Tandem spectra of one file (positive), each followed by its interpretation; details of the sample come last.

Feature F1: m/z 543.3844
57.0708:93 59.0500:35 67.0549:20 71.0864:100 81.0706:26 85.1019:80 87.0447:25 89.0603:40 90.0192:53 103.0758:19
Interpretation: Small ions: 103.0758 C5H11O2+, 89.0603 C4H9O2+, 87.0447 C4H7O2+, 85.1019 C6H13+, 81.0706 C6H9+, 67.0549 C5H7+. Commonly read as 89.0603 (polyethylene glycol unit), though other structures fit. No formula scored well. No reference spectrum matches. CE 27.5.

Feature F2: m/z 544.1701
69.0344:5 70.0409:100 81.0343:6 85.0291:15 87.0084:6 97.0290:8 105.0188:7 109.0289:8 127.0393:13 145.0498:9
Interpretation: Small ions: 145.0498 C6H9O4+, 127.0393 C6H7O3+, 109.0289 C6H5O2+, 105.0188 C3H5O4+, 97.0290 C5H5O2+, 87.0084 C3H3O3+, 85.0291 C4H5O2+, 81.0343 C5H5O+. No formula scored well. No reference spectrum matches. CE 27.5.

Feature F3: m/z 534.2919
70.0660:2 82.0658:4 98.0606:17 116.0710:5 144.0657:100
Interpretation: Small ions: 144.0657 C6H10NO3+, 98.0606 C5H8NO+. Tentative formulas, best first: C25H44NO11+ (95% of fragment height). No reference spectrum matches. CE 27.5.

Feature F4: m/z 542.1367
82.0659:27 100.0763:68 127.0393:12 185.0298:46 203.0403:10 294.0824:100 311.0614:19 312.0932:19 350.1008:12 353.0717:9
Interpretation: Small ions: 127.0393 C6H7O3+, 100.0763 C5H10NO+, 82.0659 C5H8N+. Tentative formulas, best first: C19H28NO17+ (100% of fragment height); C20H32NO12S2+ (100% of fragment height). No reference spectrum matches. CE 27.5.

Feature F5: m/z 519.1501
79.0550:2 85.0292:3 109.0290:2 109.0652:7[C7H9O+] 123.0443:20[C7H7O2+] 127.0393:3 137.0598:100[C8H9O2+] 147.0440:4 161.0598:12[C10H9O2+] 271.0966:36[C16H15O4+]
Interpretation: Tentatively 6'-Malonyl-3-Glu Medicarpin (NMR), COc1ccc2c(c1)OC1c3ccc(OC4OC(COC(=O)CC(=O)O)C(O)C(O)C4O)cc3OCC21 or a related isomer (C25H26O12, [M+H]+). Class: Isoflavonoids. (p = 0.60). CE 27.5.
Ranked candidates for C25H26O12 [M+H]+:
  60% 6'-Malonyl-3-Glu Medicarpin (NMR), COc1ccc2c(c1)OC1c3ccc(OC4OC(COC(=O)CC(=O)O)C(O)C(O)C4O)cc3OCC21
  6% COc1ccc2c(c1)OCC1c3ccc(OC4OC(COC(=O)CC(=O)O)C(O)C(O)C4O)cc3OC21 (in silico)
  34% something else

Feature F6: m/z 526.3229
69.0344:84[C4H5O+] 85.0291:96[C4H5O2+] 87.0447:54[C4H7O2+] 97.0290:88[C5H5O2+] 109.1017:50[C8H13+] 115.0394:91[C5H7O3+] 123.1171:53[C9H15+] 133.0498:100[C5H9O4+] 179.1798:48[C13H23+] 197.1901:52[C13H25O+]
Interpretation: Tentatively CC(O)CCC1C(C)CC(OC2OC(COC3OCC(O)(CO)C3O)C(O)C(O)C2O)CC1(C)C or a related isomer (C24H44O11, [M+NH4]+). (p = 0.50). CE 27.5.

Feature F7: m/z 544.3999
67.0550:11[C5H7+] 69.0707:15[C5H9+] 81.0706:21[C6H9+] 95.0861:30[C7H11+] 109.1015:27[C8H13+] 123.1170:21[C9H15+] 133.1014:8[C10H13+] 137.1328:17[C10H17+] 165.1639:18[C12H21+] 355.2631:100[C24H35O2+]
Interpretation: Ion C33H54NO5+, likely [M+NH4]+ of C33H50O5; structure open. (p = 0.84). CE 27.5.

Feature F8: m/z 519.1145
69.0344:9[C4H5O+] 81.0343:9[C5H5O+] 85.0292:15[C4H5O2+] 109.0290:8[C6H5O2+] 127.0394:30[C6H7O3+] 149.0964:8[C10H13O+] 167.1070:10[C10H15O2+] 235.1696:15 253.1802:12 271.0605:100[C15H11O5+]
Interpretation: Tentatively O=C(O)CC(=O)OCC1OC(Oc2ccc(-c3coc4cc(O)cc(O)c4c3=O)cc2)C(O)C(O)C1O or a related isomer (C24H22O13, [M+H]+). (p = 0.51). CE 27.5.
Ranked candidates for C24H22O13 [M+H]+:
  41% O=C(O)CC(=O)OCC1OC(Oc2ccc(-c3coc4cc(O)cc(O)c4c3=O)cc2)C(O)C(O)C1O
  4% Malonylgenistin, O=C(O)CC(=O)OCC1OC(Oc2cc(O)c3c(=O)c(-c4ccc(O)cc4)coc3c2)C(O)C(O)C1O
  55% something else

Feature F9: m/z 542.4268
57.0708:88[C4H9+] 59.0501:17[C3H7O+] 71.0864:79[C5H11+] 85.1019:75[C6H13+] 89.0604:100[C4H9O2+] 133.0862:85[C6H13O3+] 177.1124:33[C8H17O4+] 199.2060:12[C13H27O+] 221.1387:11[C10H21O5+] 327.2016:31[C14H31O8+]
Interpretation: Tentatively CCCCCCCCCCCOCCOCCOCCOCCOCCOCCOCCOCCO or a related isomer (C27H56O9, [M+NH4]+). Class: Organooxygen compounds. (p = 0.58). CE 27.5.
Ranked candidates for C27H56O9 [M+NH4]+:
  58% CCCCCCCCCCCOCCOCCOCCOCCOCCOCCOCCOCCO
  42% something else

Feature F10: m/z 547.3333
85.0291:2 87.0448:12[C4H7O2+] 89.0604:100[C4H9O2+ from *CCOCCO] 131.0707:3 133.0862:58[C6H13O3+ from *CCOCCOCCO] 177.1123:18[C8H17O4+ from *CCOCCOCCOCCO] 287.0546:4
Interpretation: Likely dodecaethylene glycol, OCCOCCOCCOCCOCCOCCOCCOCCOCCOCCOCCOCCO (C24H50O13, [M+H]+). Class: Organooxygen compounds. (p = 0.83). CE 27.5.
Ranked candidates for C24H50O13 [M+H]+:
  83% dodecaethylene glycol, OCCOCCOCCOCCOCCOCCOCCOCCOCCOCCOCCOCCO
  17% something else

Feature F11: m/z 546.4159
69.0708:16[C5H9+] 81.0707:15[C6H9+] 83.0862:8[C6H11+] 93.0705:12[C7H9+] 95.0862:40[C7H11+] 107.0860:10[C8H11+] 109.1015:10[C8H13+] 121.1016:8[C9H13+] 357.2789:100[C24H37O2+] 375.2897:44[C24H39O3+]
Interpretation: Best ion formula, uncertain: C33H56NO5+. (p = 0.83). CE 27.5.

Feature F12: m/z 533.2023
85.0291:21[C4H5O2+] 107.0497:22[C7H7O+] 167.0705:100[C9H11O3+] 175.0756:41[C11H11O2+] 187.0755:15[C12H11O2+] 193.0861:16[C11H13O3+] 285.0757:44[C16H13O5+] 321.1118:15[C20H17O4+] 341.1383:19[C20H21O5+] 353.1386:22[C21H21O5+]
Interpretation: Tentatively COc1cc(C2Oc3c(OC)cc(C=CCO)cc3C2COC2OC(CO)C(O)C(O)C2O)cc(OC)c1O or a related isomer (C27H34O12, [M+H-H2O]+). Class: 2-arylbenzofuran flavonoids. (p = 0.51). CE 27.5.

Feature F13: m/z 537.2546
71.0500:25[C4H7O+] 85.0291:33[C4H5O2+] 127.0393:100[C6H7O3+] 127.1120:32[C8H15O+] 149.0964:31[C10H13O+] 155.1068:29[C9H15O2+] 167.1069:37[C10H15O2+] 235.1695:52[C15H23O2+] 253.1801:47[C15H25O3+] 271.1906:85[C15H27O4+]
Interpretation: Ion C24H41O13+, likely [M+H]+ of C24H40O13; structure open. (p = 0.90). CE 27.5.

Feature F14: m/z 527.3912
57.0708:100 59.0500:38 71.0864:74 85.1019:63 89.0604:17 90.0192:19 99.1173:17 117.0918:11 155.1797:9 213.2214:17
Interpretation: Small ions: 155.1797 C11H23+, 117.0918 C6H13O2+, 99.1173 C7H15+, 89.0604 C4H9O2+, 85.1019 C6H13+. Commonly read as 89.0604 (polyethylene glycol unit), though other structures fit. No formula scored well. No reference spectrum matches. CE 27.5.

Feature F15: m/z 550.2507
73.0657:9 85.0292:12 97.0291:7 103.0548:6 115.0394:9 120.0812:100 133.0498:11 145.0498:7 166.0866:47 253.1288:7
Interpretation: Tentative formulas, best first: C24H40NO13+ (88% of fragment height). If right, neutral C24H36O13, [M+NH4]+. Under C24H40NO13+: assigned ions: 253.1288 C10H21O7+, 166.0866 C9H12NO2+, 145.0498 C6H9O4+, 133.0498 C5H9O4+, 115.0394 C5H7O3+, 103.0548 C8H7+, 97.0291 C5H5O2+, 85.0292 C4H5O2+, 73.0657 C4H9O+. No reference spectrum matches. CE 27.5.

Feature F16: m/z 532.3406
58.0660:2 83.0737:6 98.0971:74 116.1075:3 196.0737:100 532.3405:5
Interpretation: Tentative formulas, best first: C27H51NO7P+ (94% of fragment height); C34H46NO4+ (94% of fragment height). If right, neutral C27H50NO7P, [M+H]+. Under C27H51NO7P+: fragment formulas: 196.0737 C6H15NO4P+, 98.0971 C6H12N+. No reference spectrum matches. CE 27.5.

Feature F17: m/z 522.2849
55.0552:10[C4H7+] 67.0551:23[C5H7+] 69.0708:14[C5H9+] 79.0550:7[C6H7+] 81.0706:26[C6H9+] 83.0862:7[C6H11+] 95.0862:19[C7H11+] 104.1076:9[C5H14NO+] 184.0737:7[C5H15NO4P+] 337.2739:100[C21H37O3+]
Interpretation: Best ion formula, uncertain: C24H45NO9P+. Class: Glycerophospholipids. (p = 0.85). CE 27.5.

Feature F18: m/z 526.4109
55.0552:17[C4H7+] 67.0551:100[C5H7+] 81.0706:41[C6H9+] 89.0603:20 95.0861:32[C7H11+] 109.1016:72[C8H13+] 173.1174:18[C9H17O3+] 229.1436:91[C12H21O4+] 337.2737:94[C21H37O3+] 491.3735:73[C30H51O5+ (H2O + NH3 lost)]
Interpretation: Ion C30H56NO6+, likely [M+NH4]+ of C30H52O6; structure open. Class: Glycerolipids. (p = 0.97). CE 27.5.

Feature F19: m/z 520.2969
59.0501:6[C3H7O+] 85.0291:8[C4H5O2+] 89.0604:100[C4H9O2+] 127.0392:8[C6H7O3+] 133.0861:43[C6H13O3+] 147.0441:7[C9H7O2+] 177.0550:7[C10H9O3+] 177.1122:15[C8H17O4+] 283.1753:58[C12H27O7+] 341.2173:63[C15H33O8+]
Interpretation: Best ion formula, uncertain: C21H46NO13+. This spectrum alone may not be enough to confirm it. (p = 0.62). CE 27.5.

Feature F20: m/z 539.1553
81.0706:4 93.0705:3 149.1328:3 215.0339:9[C12H7O4+] 257.0446:6[C14H9O5+] 271.0242:7 286.0474:12[C15H10O6+•] 301.0706:24[C16H13O6+] 314.0422:5 329.0657:100[C17H13O7+]
Interpretation: Ion C28H27O11+, likely [M+H]+ of C28H26O11; structure open. (p = 0.74). CE 27.5.
Ranked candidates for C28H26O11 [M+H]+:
  21% 5-MethoxyanthocercinA, COc1ccc(-c2coc3c4c(c(OC)cc3c2=O)OC(c2cc(OC)c(O)c(OC)c2)C(CO)O4)cc1O
  79% something else

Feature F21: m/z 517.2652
79.0550:6[C6H7+] 85.0291:6[C4H5O2+] 93.0706:6[C7H9+] 105.0704:11[C8H9+] 121.1016:18[C9H13+] 144.0659:7 149.0963:100[C10H13O+] 151.1122:5[C10H15O+] 167.1071:5[C10H15O2+] 191.1432:47[C13H19O+]
Interpretation: Best ion formula, uncertain: C25H41O11+. (p = 0.83). CE 27.5.

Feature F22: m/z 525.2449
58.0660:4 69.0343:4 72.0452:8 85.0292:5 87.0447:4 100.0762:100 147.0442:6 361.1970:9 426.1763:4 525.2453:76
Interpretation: Small ions: 100.0762 C5H10NO+, 85.0292 C4H5O2+. Tentative formulas, best first: C25H37N2O10+ (80% of fragment height). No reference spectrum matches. CE 27.5.

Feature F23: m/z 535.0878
149.0235:8[C8H5O3+] 163.0390:5[C9H7O3+] 177.0549:4[C10H9O3+] 179.0343:4[C9H7O4+] 207.0291:38[C10H7O5+] 235.0240:15[C11H7O6+] 285.0395:4 286.0475:39[C15H10O6+•] 301.0709:100[C16H13O6+] 489.0819:29[C26H17O10+ (CH2O2 lost)]
Interpretation: Best ion formula, uncertain: C27H19O12+. (p = 0.57). CE 27.5.

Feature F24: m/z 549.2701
81.0343:3 85.0291:5[C4H5O2+] 89.0391:5[C7H5+] 117.0339:18[C8H5O+] 145.0285:46[C9H5O2+] 149.0599:6[C9H9O2+] 177.0548:100[C10H9O3+] 286.0472:10 301.0708:26[C16H13O6+] 339.1081:6[C16H19O8+]
Interpretation: Ion C29H41O10+, likely [M+H]+ of C29H40O10; structure open. (p = 0.83). CE 27.5.

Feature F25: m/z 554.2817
127.1122:24[C8H15O+] 137.0965:18[C9H13O+] 149.0964:27[C10H13O+] 155.1069:23[C9H15O2+] 167.1068:26[C10H15O2+] 223.1693:17[C14H23O2+] 235.1694:30[C15H23O2+] 253.1805:24[C15H25O3+] 271.1908:100[C15H27O4+] 289.2011:36[C15H29O5+]
Interpretation: Best ion formula, uncertain: C24H44NO13+. (p = 0.82). CE 27.5.

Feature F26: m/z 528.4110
57.0708:50[C4H9+] 59.0501:20[C3H7O+] 71.0863:100[C5H11+] 85.1019:56[C6H13+] 89.0604:94[C4H9O2+] 133.0861:75[C6H13O3+] 177.1123:30[C8H17O4+] 185.1903:12[C12H25O+] 327.2019:29[C14H31O8+] 511.3862:11[C26H55O9+ (NH3 lost)]
Interpretation: Tentatively CCCCCCCCCCOCCOCCOCCOCCOCCOCCOCCOCCO or a related isomer (C26H54O9, [M+NH4]+). Class: Organooxygen compounds. (p = 0.68). CE 27.5.
Ranked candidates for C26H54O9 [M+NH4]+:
  68% CCCCCCCCCCOCCOCCOCCOCCOCCOCCOCCOCCO
  32% something else

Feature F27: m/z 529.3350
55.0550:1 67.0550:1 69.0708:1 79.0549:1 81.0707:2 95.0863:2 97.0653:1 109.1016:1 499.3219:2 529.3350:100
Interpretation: Small ions: 109.1016 C8H13+, 97.0653 C6H9O+, 95.0863 C7H11+, 79.0549 C6H7+, 67.0550 C5H7+. No formula scored well. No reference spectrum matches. CE 27.5.

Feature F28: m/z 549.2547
69.0343:9[C4H5O+] 85.0291:32[C4H5O2+] 97.0290:10[C5H5O2+] 123.0807:10[C8H11O+] 151.0755:11[C9H11O2+] 207.1381:25[C13H19O2+] 225.1487:10[C13H21O3+] 286.0473:53[C15H10O6+•] 301.0707:100[C16H13O6+] 549.2546:12[precursor]
Interpretation: Best ion formula, uncertain: C25H41O13+. (p = 0.80). CE 27.5.

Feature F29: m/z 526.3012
55.0552:12[C4H7+] 81.0707:15[C6H9+] 83.0861:12[C6H11+] 91.0549:12[C7H7+] 93.0705:23[C7H9+] 107.0859:12[C8H11+] 145.1011:13[C11H13+] 163.1118:16[C11H15O+] 283.1541:100[C15H23O5+] 491.2635:32[C27H39O8+ (H2O + NH3 lost)]
Interpretation: Ion C27H44NO9+, likely [M+NH4]+ of C27H40O9; structure open. (p = 0.89). CE 27.5.

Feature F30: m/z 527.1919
168.0055:32[C7H4O5+•] 183.0290:100[C8H7O5+] 186.0160:19[C7H6O6+•] 317.0654:10[C16H13O7+] 326.0424:12[C17H10O7+•] 341.0659:17[C18H13O7+] 353.1386:9[C21H21O5+] 491.1687:13 509.1811:48[C28H29O9+ (H2O lost)] 527.1914:48[precursor]
Interpretation: Best ion formula, uncertain: C28H31O10+. (p = 0.59). CE 27.5.

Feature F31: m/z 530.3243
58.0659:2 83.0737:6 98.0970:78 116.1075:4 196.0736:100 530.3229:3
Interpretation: Tentative formulas, best first: C27H49NO7P+ (95% of fragment height). If right, neutral C27H48NO7P, [M+H]+. Under C27H49NO7P+: fragment formulas: 196.0736 C6H15NO4P+, 98.0970 C6H12N+. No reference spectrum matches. CE 27.5.

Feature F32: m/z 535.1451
85.0292:83[C4H5O2+] 147.0443:46[C9H7O2+] 177.0549:76[C10H9O3+] 271.0604:48[C15H11O5+] 272.0643:61 286.0840:44[C16H14O5+•] 287.0891:100 311.0922:59[C18H15O5+] 329.1026:80[C18H17O6+] 353.1026:44[C20H17O6+]
Interpretation: Ion C25H27O13+, likely [M+H]+ of C25H26O13; structure open. Class: Isoflavonoids. (p = 0.96). CE 27.5.

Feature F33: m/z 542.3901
69.0707:73[C5H9+] 89.0603:31[C4H9O2+] 93.0705:31[C7H9+] 97.0654:29[C6H9O+] 107.0861:33[C8H11+] 133.0862:31[C6H13O3+] 135.1170:76[C10H15+] 153.1275:96[C10H17O+] 171.1381:100[C10H19O2+] 229.1801:32[C13H25O3+]
Interpretation: Best ion formula, uncertain: C26H56NO10+. This spectrum alone may not be enough to confirm it. (p = 0.66). CE 27.5.

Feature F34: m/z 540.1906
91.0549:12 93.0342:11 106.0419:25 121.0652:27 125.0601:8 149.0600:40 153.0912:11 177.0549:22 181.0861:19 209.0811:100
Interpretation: Small ions: 125.0601 C7H9O2+, 121.0652 C8H9O+, 93.0342 C6H5O+, 91.0549 C7H7+. Tentative formulas, best first: C21H34NO15+ (98% of fragment height). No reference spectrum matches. CE 27.5.
